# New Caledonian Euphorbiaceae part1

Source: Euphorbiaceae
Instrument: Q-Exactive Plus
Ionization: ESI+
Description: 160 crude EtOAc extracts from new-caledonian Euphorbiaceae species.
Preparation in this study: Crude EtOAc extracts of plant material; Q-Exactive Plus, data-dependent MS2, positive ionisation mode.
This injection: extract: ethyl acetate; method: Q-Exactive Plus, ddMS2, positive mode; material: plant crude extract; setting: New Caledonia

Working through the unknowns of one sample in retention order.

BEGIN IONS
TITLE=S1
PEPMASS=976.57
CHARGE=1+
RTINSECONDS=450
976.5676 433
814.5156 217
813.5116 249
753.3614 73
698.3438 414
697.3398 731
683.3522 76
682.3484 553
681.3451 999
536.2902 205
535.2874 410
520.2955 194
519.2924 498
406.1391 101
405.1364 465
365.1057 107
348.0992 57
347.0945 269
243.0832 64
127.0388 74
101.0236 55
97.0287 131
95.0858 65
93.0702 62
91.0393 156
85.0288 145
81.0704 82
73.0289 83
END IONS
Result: Small ions: 127.0388 C6H7O3+, 101.0236 C4H5O3+, 97.0287 C5H5O2+, 95.0858 C7H11+, 93.0702 C7H9+, 91.0393 C3H7O3+, 85.0288 C4H5O2+, 81.0704 C6H9+, 73.0289 C3H5O2+.

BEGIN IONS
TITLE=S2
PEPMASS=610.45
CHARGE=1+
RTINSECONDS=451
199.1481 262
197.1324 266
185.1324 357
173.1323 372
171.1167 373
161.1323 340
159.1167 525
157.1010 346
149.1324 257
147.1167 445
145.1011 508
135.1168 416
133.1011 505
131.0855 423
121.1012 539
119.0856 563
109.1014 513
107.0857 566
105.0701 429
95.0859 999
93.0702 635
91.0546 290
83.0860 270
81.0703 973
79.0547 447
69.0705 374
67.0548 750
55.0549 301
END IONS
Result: Small ions: 173.1323 C13H17+, 171.1167 C13H15+, 161.1323 C12H17+, 159.1167 C12H15+, 157.1010 C12H13+, 149.1324 C11H17+, 147.1167 C11H15+, 145.1011 C11H13+, 131.0855 C10H11+, 119.0856 C9H11+, 109.1014 C8H13+, 107.0857 C8H11+, 105.0701 C8H9+, 95.0859 C7H11+, 93.0702 C7H9+, 91.0546 C7H7+, 83.0860 C6H11+, 81.0703 C6H9+, 79.0547 C6H7+. Commonly read as 91.0546 (benzyl or tropylium), though other structures fit.

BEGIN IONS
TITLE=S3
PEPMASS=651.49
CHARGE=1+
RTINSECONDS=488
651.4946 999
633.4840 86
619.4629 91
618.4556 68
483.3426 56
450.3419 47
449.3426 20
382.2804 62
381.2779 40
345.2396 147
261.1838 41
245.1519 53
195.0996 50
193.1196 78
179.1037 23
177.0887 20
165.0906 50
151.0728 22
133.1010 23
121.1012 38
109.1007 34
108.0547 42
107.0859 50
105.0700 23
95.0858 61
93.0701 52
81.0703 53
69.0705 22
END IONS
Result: Small ions: 107.0859 C8H11+, 105.0700 C8H9+, 95.0858 C7H11+, 93.0701 C7H9+, 81.0703 C6H9+.

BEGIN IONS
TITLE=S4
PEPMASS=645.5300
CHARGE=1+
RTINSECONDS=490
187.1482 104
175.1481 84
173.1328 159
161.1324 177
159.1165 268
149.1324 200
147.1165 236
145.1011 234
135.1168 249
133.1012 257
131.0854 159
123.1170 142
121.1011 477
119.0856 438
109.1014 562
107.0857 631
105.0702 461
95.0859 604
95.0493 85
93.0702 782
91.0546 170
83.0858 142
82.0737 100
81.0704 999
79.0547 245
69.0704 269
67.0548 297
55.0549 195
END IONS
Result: Likely formula C40H66O5 ([M+NH4]+, ion C40H70NO5+). What was isolated is the M+1 isotope of that ion. Estimated probability 0.72.

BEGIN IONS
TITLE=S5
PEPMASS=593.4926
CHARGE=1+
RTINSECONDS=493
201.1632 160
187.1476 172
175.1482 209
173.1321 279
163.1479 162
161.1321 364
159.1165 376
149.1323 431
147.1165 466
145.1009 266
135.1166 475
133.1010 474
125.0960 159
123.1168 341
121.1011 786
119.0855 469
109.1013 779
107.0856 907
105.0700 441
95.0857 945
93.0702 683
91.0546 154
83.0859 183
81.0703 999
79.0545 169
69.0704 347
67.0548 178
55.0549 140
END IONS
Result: Small ions: 163.1479 C12H19+, 159.1165 C12H15+, 149.1323 C11H17+, 147.1165 C11H15+, 145.1009 C11H13+, 125.0960 C8H13O+, 123.1168 C9H15+, 119.0855 C9H11+, 109.1013 C8H13+, 107.0856 C8H11+, 105.0700 C8H9+, 95.0857 C7H11+, 93.0702 C7H9+, 91.0546 C7H7+, 83.0859 C6H11+, 81.0703 C6H9+, 79.0545 C6H7+, 69.0704 C5H9+. Commonly read as 91.0546 (benzyl or tropylium), though other structures fit.

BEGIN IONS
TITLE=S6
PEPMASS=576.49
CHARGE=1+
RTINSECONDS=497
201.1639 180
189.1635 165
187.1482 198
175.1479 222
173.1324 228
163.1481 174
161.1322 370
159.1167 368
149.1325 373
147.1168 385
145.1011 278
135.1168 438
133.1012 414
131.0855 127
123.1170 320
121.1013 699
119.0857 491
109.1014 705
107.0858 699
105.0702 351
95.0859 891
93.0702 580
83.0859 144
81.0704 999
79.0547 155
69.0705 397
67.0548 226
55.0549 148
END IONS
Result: Small ions: 173.1324 C13H17+, 163.1481 C12H19+, 161.1322 C12H17+, 159.1167 C12H15+, 149.1325 C11H17+, 147.1168 C11H15+, 145.1011 C11H13+, 131.0855 C10H11+, 123.1170 C9H15+, 119.0857 C9H11+, 109.1014 C8H13+, 107.0858 C8H11+, 105.0702 C8H9+, 95.0859 C7H11+, 93.0702 C7H9+, 83.0859 C6H11+, 81.0704 C6H9+, 79.0547 C6H7+.

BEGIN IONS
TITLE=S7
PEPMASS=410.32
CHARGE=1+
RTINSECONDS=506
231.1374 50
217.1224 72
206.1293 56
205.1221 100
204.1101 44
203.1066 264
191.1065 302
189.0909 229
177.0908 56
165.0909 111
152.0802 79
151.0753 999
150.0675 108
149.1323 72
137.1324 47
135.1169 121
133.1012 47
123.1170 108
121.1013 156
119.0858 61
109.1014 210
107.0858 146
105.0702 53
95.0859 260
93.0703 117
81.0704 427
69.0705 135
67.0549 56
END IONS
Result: Small ions: 149.1323 C11H17+, 123.1170 C9H15+, 119.0858 C9H11+, 109.1014 C8H13+, 107.0858 C8H11+, 105.0702 C8H9+, 95.0859 C7H11+, 93.0703 C7H9+, 81.0704 C6H9+.

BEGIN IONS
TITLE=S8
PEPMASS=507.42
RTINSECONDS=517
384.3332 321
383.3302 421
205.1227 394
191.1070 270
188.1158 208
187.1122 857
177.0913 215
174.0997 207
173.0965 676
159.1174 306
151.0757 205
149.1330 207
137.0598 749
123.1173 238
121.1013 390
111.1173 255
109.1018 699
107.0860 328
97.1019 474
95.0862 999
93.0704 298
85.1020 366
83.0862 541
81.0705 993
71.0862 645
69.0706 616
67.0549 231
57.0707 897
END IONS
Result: Small ions: 159.1174 C12H15+, 151.0757 C9H11O2+, 149.1330 C11H17+, 137.0598 C8H9O2+, 123.1173 C9H15+, 111.1173 C8H15+, 109.1018 C8H13+, 107.0860 C8H11+, 93.0704 C7H9+.

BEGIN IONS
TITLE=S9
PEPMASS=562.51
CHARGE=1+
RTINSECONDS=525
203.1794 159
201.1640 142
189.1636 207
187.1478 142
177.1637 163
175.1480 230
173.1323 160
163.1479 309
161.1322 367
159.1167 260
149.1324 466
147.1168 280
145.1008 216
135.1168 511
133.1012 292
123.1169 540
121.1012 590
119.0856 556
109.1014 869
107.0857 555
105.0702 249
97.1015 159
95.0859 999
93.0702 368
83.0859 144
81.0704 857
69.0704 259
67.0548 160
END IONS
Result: Small ions: 173.1323 C13H17+, 163.1479 C12H19+, 161.1322 C12H17+, 159.1167 C12H15+, 149.1324 C11H17+, 147.1168 C11H15+, 123.1169 C9H15+, 119.0856 C9H11+, 109.1014 C8H13+, 107.0857 C8H11+, 105.0702 C8H9+, 97.1015 C7H13+, 95.0859 C7H11+, 93.0702 C7H9+, 83.0859 C6H11+, 81.0704 C6H9+, 69.0704 C5H9+.

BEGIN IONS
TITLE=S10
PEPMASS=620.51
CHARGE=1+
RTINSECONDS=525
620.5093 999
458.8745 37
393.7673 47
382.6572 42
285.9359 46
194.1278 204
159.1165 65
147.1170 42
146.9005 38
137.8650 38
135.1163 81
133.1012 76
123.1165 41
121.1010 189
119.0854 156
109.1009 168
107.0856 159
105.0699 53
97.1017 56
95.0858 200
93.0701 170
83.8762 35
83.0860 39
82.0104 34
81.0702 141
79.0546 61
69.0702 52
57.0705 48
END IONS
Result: Small ions: 159.1165 C12H15+, 147.1170 C11H15+, 123.1165 C9H15+, 119.0854 C9H11+, 109.1009 C8H13+, 107.0856 C8H11+, 105.0699 C8H9+, 97.1017 C7H13+, 95.0858 C7H11+, 93.0701 C7H9+, 83.0860 C6H11+, 81.0702 C6H9+, 79.0546 C6H7+, 69.0702 C5H9+.

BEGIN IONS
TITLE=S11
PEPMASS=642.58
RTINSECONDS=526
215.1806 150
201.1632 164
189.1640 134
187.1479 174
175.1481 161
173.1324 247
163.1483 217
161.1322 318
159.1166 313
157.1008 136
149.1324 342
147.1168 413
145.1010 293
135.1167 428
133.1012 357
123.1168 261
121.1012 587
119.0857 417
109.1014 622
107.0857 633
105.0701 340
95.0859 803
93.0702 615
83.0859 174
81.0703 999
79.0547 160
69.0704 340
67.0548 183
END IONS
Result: Small ions: 173.1324 C13H17+, 163.1483 C12H19+, 161.1322 C12H17+, 159.1166 C12H15+, 149.1324 C11H17+, 147.1168 C11H15+, 145.1010 C11H13+, 123.1168 C9H15+, 119.0857 C9H11+, 109.1014 C8H13+, 107.0857 C8H11+, 105.0701 C8H9+, 95.0859 C7H11+, 93.0702 C7H9+, 83.0859 C6H11+, 81.0703 C6H9+, 79.0547 C6H7+, 69.0704 C5H9+.

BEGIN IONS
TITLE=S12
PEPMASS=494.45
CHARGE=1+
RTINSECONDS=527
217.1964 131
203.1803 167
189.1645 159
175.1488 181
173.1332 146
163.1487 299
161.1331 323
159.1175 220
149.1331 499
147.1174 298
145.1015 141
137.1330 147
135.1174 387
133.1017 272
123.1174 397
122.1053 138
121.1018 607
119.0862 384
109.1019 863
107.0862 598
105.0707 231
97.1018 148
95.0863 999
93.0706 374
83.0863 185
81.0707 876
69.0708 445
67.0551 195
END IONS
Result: Small ions: 173.1332 C13H17+, 163.1487 C12H19+, 161.1331 C12H17+, 159.1175 C12H15+, 149.1331 C11H17+, 147.1174 C11H15+, 145.1015 C11H13+, 137.1330 C10H17+, 123.1174 C9H15+.

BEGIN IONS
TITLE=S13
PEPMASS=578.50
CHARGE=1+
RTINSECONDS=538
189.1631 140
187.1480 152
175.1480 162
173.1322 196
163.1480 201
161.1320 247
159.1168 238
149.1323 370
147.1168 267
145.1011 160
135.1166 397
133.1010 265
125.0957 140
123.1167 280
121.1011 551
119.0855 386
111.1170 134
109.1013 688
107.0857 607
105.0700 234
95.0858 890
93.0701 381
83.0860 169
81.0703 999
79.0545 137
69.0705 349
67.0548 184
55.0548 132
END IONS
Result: Best ion formula, uncertain: C40H65O2+. What was isolated is the M+1 isotope of that ion. Estimated probability 0.67.

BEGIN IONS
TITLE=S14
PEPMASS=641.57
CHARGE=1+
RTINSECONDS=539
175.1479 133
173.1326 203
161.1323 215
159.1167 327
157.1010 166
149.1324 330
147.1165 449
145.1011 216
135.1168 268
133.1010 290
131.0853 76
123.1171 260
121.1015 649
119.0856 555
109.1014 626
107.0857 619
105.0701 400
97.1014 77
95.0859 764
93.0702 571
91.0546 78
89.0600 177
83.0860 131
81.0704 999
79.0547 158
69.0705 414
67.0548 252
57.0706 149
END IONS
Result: Small ions: 173.1326 C13H17+, 161.1323 C12H17+, 159.1167 C12H15+, 157.1010 C12H13+, 149.1324 C11H17+, 147.1165 C11H15+, 145.1011 C11H13+, 131.0853 C10H11+, 123.1171 C9H15+, 119.0856 C9H11+, 109.1014 C8H13+, 107.0857 C8H11+, 105.0701 C8H9+, 97.1014 C7H13+, 95.0859 C7H11+, 93.0702 C7H9+, 91.0546 C7H7+, 89.0600 C4H9O2+, 83.0860 C6H11+, 81.0704 C6H9+, 79.0547 C6H7+. Commonly read as 89.0600 (polyethylene glycol unit), though other structures fit.

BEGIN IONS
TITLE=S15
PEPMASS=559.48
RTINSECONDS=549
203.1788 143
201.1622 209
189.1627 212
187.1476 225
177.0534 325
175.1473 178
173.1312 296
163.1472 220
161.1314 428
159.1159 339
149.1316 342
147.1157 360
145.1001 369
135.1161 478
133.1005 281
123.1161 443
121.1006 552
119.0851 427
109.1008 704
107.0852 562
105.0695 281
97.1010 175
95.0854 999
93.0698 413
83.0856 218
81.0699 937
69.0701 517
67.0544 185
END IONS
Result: Small ions: 107.0852 C8H11+, 105.0695 C8H9+, 97.1010 C7H13+, 95.0854 C7H11+, 93.0698 C7H9+, 83.0856 C6H11+, 81.0699 C6H9+, 69.0701 C5H9+, 67.0544 C5H7+.
